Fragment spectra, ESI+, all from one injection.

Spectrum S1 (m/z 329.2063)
minor (<5%):
138.128 [C9H16N+]; 182.117 [C10H16NO2+]; 156.138 [C9H18NO+]; 97.101; 111.117; 139.112; 98.096; 129.055
moderate (5-25%):
199.144 [C10H19N2O2+]; 154.122 [C9H16NO+]; 200.128 [C10H18NO3+]
major (>25%):
113.060 [C6H9O2+]
Best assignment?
C16H29N2O5+; most likely C16H28N2O5 as [M+H]+. No structure assigned. Observed at 199 s.

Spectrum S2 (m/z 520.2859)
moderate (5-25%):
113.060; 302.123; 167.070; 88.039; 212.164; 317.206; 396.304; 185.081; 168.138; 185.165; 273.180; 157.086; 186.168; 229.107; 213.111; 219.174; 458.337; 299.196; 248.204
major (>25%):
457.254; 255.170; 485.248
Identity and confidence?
Tentative formulas, best first: C23H42N3O10+, score 0.15. Mass differences fit H2O + NH3 to 485.248, C8H13NO5 to 317.206. Small ions: 168.138 C10H18NO+, 157.086 C8H13O3+, 113.060 C6H9O2+, 88.039 C3H6NO2+. Observed at 212 s.

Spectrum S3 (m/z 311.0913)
minor (<5%):
213.018 [C7H10NaO4S+ loss of C6H10O]; 113.059; 81.070; 275.199; 95.085
major (>25%):
195.008 [C7H8NaO3S+]; 311.092 [precursor]; 139.073 [C6H12NaO2+]
Identity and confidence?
Ion formula probably C13H20NaO5S+. Observed at 196 s.

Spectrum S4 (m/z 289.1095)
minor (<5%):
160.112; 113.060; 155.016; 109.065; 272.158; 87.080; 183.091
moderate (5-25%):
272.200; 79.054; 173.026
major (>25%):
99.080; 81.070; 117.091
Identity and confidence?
Ion formula probably C17H18KN2+. Another ion of the same compound would help confirm this. Much of the strong signal is not assigned to this ion. Observed at 196 s.

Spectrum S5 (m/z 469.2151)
minor (<5%):
113.060 [C6H9O2+]; 251.173 [C12H24N2NaO2+]; 299.196 [C15H27N2O4+]; 423.210 [C19H32N2NaO7+ loss of CH2O2]; 277.152 [C13H22N2NaO3+]; 441.221 [C19H34N2NaO8+ loss of CO]; 114.063; 88.039 [C3H6NO2+]; 215.052; 451.204
moderate (5-25%):
321.178 [C15H26N2NaO4+]; 339.189 [C15H28N2NaO5+]; 212.164 [C12H22NO2+]
major (>25%):
469.214 [precursor]
Which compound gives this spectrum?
C20H34N2NaO9+; most likely C20H34N2O9 as [M+Na]+. No structure assigned. Likely class: Carboxylic acids and derivatives. Observed at 210 s.

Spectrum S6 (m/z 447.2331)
minor (<5%):
142.159 [C9H20N+]; 168.138 [C10H18NO+]; 317.207 [C15H29N2O5+]; 87.044; 429.220; 113.060; 175.060; 401.228
moderate (5-25%):
447.233 [precursor]; 88.039 [C3H6NO2+]; 273.180 [C13H25N2O4+]; 229.191 [C12H25N2O2+]; 219.086 [C9H15O6+]; 129.054 [C6H9O3+]; 212.164 [C12H22NO2+]; 201.075 [C9H13O5+]; 157.049 [C7H9O4+]; 157.086 [C8H13O3+]
major (>25%):
255.170 [C13H23N2O3+]
Best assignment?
C20H35N2O9+; most likely C20H34N2O9 as [M+H]+. No structure assigned. Another ion of the same compound would help confirm this. Observed at 210 s.

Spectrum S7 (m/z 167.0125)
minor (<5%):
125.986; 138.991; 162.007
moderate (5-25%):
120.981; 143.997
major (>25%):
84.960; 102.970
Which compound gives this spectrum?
Likely inorganic or metal-containing ion. Observed at 205 s.

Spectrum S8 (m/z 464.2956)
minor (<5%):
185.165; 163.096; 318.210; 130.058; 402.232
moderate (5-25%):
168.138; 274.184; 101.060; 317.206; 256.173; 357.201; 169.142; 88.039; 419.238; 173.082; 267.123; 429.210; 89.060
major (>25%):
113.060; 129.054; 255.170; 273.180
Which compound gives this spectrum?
Small ions: 168.138 C10H18NO+, 129.054 C6H9O3+, 113.060 C6H9O2+, 101.060 C5H9O2+, 89.060 C4H9O2+, 88.039 C3H6NO2+. Observed at 203 s.

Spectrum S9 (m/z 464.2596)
minor (<5%):
157.049; 142.159; 317.207; 168.138; 87.044; 411.212; 157.086; 401.227; 175.060
moderate (5-25%):
273.180 [C13H25N2O4+]; 88.039 [C3H6NO2+]; 229.191 [C12H25N2O2+]; 219.086 [C9H15O6+]; 429.222 [C20H33N2O8+ loss of H2O + NH3]; 113.060 [C6H9O2+]; 129.054 [C6H9O3+]; 212.164 [C12H22NO2+]; 201.075 [C9H13O5+]
major (>25%):
255.170 [C13H23N2O3+]; 447.233 [C20H35N2O9+ loss of NH3]
Annotation?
C20H38N3O9+; most likely C20H34N2O9 as [M+NH4]+. No structure assigned. Likely class: Carboxylic acids and derivatives. Another ion of the same compound would help confirm this. Observed at 211 s.

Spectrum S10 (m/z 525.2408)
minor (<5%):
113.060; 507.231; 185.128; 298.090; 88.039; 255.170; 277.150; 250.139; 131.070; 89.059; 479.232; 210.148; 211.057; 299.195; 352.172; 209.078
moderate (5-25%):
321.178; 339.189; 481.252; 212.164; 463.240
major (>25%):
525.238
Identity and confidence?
Tentative formulas, best first: C23H38N2NaO10+, score 0.82. Top candidate: [M+Na]+ of C23H38N2O10. Under C23H38N2NaO10+: main product ions: 507.231 C23H36N2NaO9+, 481.252 C22H38N2NaO8+, 463.240 C22H36N2NaO7+, 339.189 C15H28N2NaO5+, 321.178 C15H26N2NaO4+, 298.090 C11H17NNaO7+, 255.170 C13H23N2O3+, 212.164 C12H22NO2+, 185.128 C9H17N2O2+, 131.070 C6H11O3+, 113.060 C6H9O2+, 89.059 C4H9O2+, 88.039 C3H6NO2+. Mass differences fit H2O to 507.231, CO2 to 481.252. Observed at 212 s.

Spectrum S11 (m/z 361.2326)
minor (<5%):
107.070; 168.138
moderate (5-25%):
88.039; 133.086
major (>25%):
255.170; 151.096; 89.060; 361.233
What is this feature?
Tentative formulas, best first: C17H33N2O6+, score 0.83. Top candidate: [M+H]+ of C17H32N2O6. Under C17H33N2O6+: fragments: 255.170 C13H23N2O3+, 151.096 C6H15O4+, 133.086 C6H13O3+, 89.060 C4H9O2+, 88.039 C3H6NO2+. Observed at 206 s.

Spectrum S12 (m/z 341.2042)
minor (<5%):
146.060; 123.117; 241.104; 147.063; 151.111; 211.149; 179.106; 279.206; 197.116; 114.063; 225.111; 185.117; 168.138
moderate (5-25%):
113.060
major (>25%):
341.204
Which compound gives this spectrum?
Small ions: 123.117 C9H15+, 113.060 C6H9O2+. Observed at 201 s.

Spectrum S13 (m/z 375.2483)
minor (<5%):
212.165 [C12H22NO2+]; 113.060 [C6H9O2+]; 273.181; 142.159; 140.143; 219.174; 145.086; 159.185; 147.065; 118.050; 224.164; 133.086; 213.159; 358.309
moderate (5-25%):
185.165 [C10H21N2O+]; 168.138 [C10H18NO+]; 255.170 [C13H23N2O3+]; 358.158; 340.175
major (>25%):
85.065 [C5H9O+]; 247.201 [C12H27N2O3+]; 88.039 [C3H6NO2+]
Identity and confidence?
C18H35N2O6+; most likely C18H34N2O6 as [M+H]+. No structure assigned. Observed at 195 s.

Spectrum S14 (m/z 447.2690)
minor (<5%):
142.159 [C9H20N+]; 113.059; 87.044; 429.217; 98.096; 175.060; 185.164; 401.228; 112.075
moderate (5-25%):
273.180 [C13H25N2O4+]; 88.039 [C3H6NO2+]; 229.191 [C12H25N2O2+]; 317.206 [C15H29N2O5+]; 212.164 [C12H22NO2+]; 219.086 [C9H15O6+]; 168.138 [C10H18NO+]; 129.054 [C6H9O3+]; 157.050 [C7H9O4+]; 201.075 [C9H13O5+]
major (>25%):
255.170 [C13H23N2O3+]; 157.086 [C8H13O3+]
Annotation?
C21H39N2O8+; most likely C21H38N2O8 as [M+H]+. No structure assigned. Likely class: Carboxylic acids and derivatives. Observed at 209 s.

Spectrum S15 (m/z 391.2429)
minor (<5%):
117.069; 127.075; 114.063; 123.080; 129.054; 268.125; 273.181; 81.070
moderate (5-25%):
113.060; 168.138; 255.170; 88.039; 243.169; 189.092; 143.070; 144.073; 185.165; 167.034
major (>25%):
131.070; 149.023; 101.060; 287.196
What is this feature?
Small ions: 168.138 C10H18NO+, 143.070 C7H11O3+, 131.070 C6H11O3+, 113.060 C6H9O2+, 101.060 C5H9O2+, 88.039 C3H6NO2+. Observed at 212 s.

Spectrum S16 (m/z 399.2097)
minor (<5%):
220.027; 183.113 [C9H15N2O2+]; 86.096 [C5H12N+]; 204.032; 182.117; 311.193; 269.990; 222.024; 206.029; 115.051; 267.993; 88.039; 226.144; 255.170; 277.154; 114.063
moderate (5-25%):
339.189 [C15H28N2NaO5+ loss of C2H4O2]; 313.172 [C13H26N2NaO5+ loss of C4H6O2]; 269.183 [C12H26N2NaO3+]
major (>25%):
399.209 [precursor]; 113.060 [C6H9O2+]
Which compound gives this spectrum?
C17H32N2NaO7+; most likely C17H32N2O7 as [M+Na]+. No structure assigned. Likely class: Carboxylic acids and derivatives. Observed at 194 s.

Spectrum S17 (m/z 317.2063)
minor (<5%):
168.138; 113.060; 129.054; 185.164; 185.117; 165.127; 86.024; 83.086; 210.149; 271.165; 130.058; 133.086; 137.132; 227.179; 125.132; 128.115
moderate (5-25%):
88.039 [C3H6NO2+]; 253.154 [C13H21N2O3+ loss of C2H8O2]
major (>25%):
107.070 [C4H11O3+]; 255.170 [C13H23N2O3+ loss of C2H6O2]; 317.207 [precursor]; 89.060 [C4H9O2+]
What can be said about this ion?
C15H29N2O5+; most likely C15H28N2O5 as [M+H]+. No structure assigned. Observed at 196 s.

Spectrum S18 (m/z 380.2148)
minor (<5%):
255.170 [C13H23N2O3+]; 277.151; 250.152; 293.219; 229.191
moderate (5-25%):
113.059 [C6H9O2+]; 292.199 [C14H27N3NaO2+ loss of C3H4O3]; 251.172 [C12H24N2NaO2+]; 336.225 [C16H31N3NaO3+ loss of CO2]
major (>25%):
380.215 [precursor]; 294.178 [C13H25N3NaO3+ loss of C4H6O2]
Best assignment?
Ion formula probably C17H31N3NaO5+. Observed at 209 s.

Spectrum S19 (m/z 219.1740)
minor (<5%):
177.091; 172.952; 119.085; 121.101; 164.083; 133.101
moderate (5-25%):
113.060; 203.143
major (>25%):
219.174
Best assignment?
Composition C15H23O+; not identified further. Observed at 192 s.

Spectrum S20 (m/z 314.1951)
moderate (5-25%):
127.021; 197.063; 114.128; 131.070 [C6H11O3+]; 195.138 [C12H19O2+]; 249.148 [C15H21O3+ loss of CH7NO2]; 267.158 [C15H23O4+ loss of CH5NO]; 139.075 [C8H11O2+]; 297.167; 279.158 [C16H23O4+ loss of H2O + NH3]; 202.071 [C8H12NO5+]; 156.065 [C7H10NO3+]; 207.137 [C13H19O2+]; 264.138; 164.016; 155.016; 179.143 [C12H19O+]
major (>25%):
177.127 [C12H17O+]; 239.164 [C14H23O3+ loss of C2H5NO2]; 297.117; 205.122 [C13H17O2+]; 113.060 [C6H9O2+]
Which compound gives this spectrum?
C16H28NO5+; most likely C16H24O5 as [M+NH4]+. No structure assigned. Observed at 208 s.

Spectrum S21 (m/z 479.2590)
minor (<5%):
229.155 [C11H21N2O3+]; 112.076 [C6H10NO+]; 107.070; 111.044; 126.091; 211.143; 461.250; 142.159; 126.128
moderate (5-25%):
88.039 [C3H6NO2+]; 117.054 [C5H9O3+]; 229.191 [C12H25N2O2+]; 98.096 [C6H12N+]; 113.059 [C6H9O2+]; 185.165 [C10H21N2O+]; 212.164 [C12H22NO2+]
major (>25%):
255.170 [C13H23N2O3+]; 189.075 [C8H13O5+]; 317.206 [C15H29N2O5+]; 273.180 [C13H25N2O4+]; 168.138 [C10H18NO+]; 171.065 [C8H11O4+]
Which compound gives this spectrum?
C21H39N2O10+; most likely C21H38N2O10 as [M+H]+. No structure assigned. Observed at 192 s.

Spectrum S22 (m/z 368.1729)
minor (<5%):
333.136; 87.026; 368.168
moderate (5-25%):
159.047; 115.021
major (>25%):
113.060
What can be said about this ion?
Tentative formulas, best first: C15H30NO7S+, score 0.80. Under C15H30NO7S+: peaks explained: 159.047 C7H11O2S+, 115.021 C5H7OS+, 113.060 C6H9O2+. Observed at 206 s.

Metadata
Sample origin: Homo sapiens
Instrument: Q Exactive
Study design: Extracts of about 1000 human tooth powders were profiled by LC-MS/MS. Most teeth were sorted by colour scale, and some were stained with coffee, tea, wine or tobacco extract and compared with stain controls.
Method: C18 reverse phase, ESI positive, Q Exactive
Clinical group: no disease reported
Extract: methanol-water (1:1)
Material: tooth powder
Dataset: phase2 1000 teeth
Accession: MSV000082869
